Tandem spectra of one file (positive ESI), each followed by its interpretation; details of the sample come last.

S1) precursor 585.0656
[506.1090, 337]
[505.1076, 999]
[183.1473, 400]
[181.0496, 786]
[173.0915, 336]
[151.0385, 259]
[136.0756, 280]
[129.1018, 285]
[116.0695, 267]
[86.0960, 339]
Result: Low-mass fragments fit 116.0695 C5H10NO2+, 86.0960 C5H12N+. Possible markers: 86.0960 (leucine or isoleucine immonium). Observed at 226 s.

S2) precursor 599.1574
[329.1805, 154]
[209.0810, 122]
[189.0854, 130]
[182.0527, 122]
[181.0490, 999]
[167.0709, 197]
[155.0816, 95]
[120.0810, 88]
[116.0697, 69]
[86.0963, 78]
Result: Low-mass fragments fit 116.0697 C5H10NO2+, 86.0963 C5H12N+. Observed at 226 s.

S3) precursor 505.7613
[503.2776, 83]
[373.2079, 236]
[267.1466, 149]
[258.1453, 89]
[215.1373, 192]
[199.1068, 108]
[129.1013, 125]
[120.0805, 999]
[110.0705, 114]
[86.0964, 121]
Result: Low-mass fragments fit 86.0964 C5H12N+. Observed at 226 s.

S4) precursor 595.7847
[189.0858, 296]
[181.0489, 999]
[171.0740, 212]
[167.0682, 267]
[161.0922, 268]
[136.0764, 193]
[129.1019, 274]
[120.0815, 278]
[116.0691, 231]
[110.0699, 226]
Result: Low-mass fragments fit 116.0691 C5H10NO2+. Observed at 227 s.

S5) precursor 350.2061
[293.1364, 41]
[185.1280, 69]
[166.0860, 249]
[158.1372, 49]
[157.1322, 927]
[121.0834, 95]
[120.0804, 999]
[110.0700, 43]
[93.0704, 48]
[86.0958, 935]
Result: [M+H]+ of C18H27N3O4; a weak lead is Ile-Ala-Phe, CCC(C)C(N)C(=O)NC(C)C(=O)NC(Cc1ccccc1)C(=O)O or something close to it. Observed at 228 s.
Structure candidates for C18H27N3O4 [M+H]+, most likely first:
Ile-Ala-Phe, CCC(C)C(N)C(=O)NC(C)C(=O)NC(Cc1ccccc1)C(=O)O, p=70%
Leu-Ala-Phe, CC(C)CC(N)C(=O)NC(C)C(=O)NC(Cc1ccccc1)C(=O)O, p=6%
other, p=24%
Peaks:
185.1280: C9H17N2O2+
166.0860: C9H12NO2+
157.1322: C8H17N2O+
120.0804: C8H10N+
110.0700: C5H8N3+
93.0704: C7H9+
86.0958: C5H12N+

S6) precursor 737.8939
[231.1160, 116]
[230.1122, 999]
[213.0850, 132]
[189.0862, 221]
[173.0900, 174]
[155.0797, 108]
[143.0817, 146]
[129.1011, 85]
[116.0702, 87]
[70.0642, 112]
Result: Low-mass fragments fit 116.0702 C5H10NO2+, 70.0642 C4H8N+. Observed at 231 s.

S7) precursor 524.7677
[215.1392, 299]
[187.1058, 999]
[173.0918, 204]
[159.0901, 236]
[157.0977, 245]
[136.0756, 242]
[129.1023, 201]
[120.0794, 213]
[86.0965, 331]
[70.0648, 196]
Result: Low-mass fragments fit 86.0965 C5H12N+, 70.0648 C4H8N+. Possible markers: 86.0965 (leucine or isoleucine immonium), 70.0648 (proline immonium). Observed at 232 s.

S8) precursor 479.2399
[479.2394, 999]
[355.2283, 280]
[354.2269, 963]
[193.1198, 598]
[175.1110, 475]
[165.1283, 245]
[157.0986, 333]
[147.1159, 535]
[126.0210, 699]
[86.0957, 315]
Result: Low-mass fragments fit 86.0957 C5H12N+. Possible markers: 86.0957 (leucine or isoleucine immonium). Observed at 232 s.

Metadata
Sample origin: Acinonyx jubatus
Acquired on: maXis
Sample metadata: method: C18 positive ESI maXis; health: unhealthy; treatment: original diet (Special Beef); material: feces
Title: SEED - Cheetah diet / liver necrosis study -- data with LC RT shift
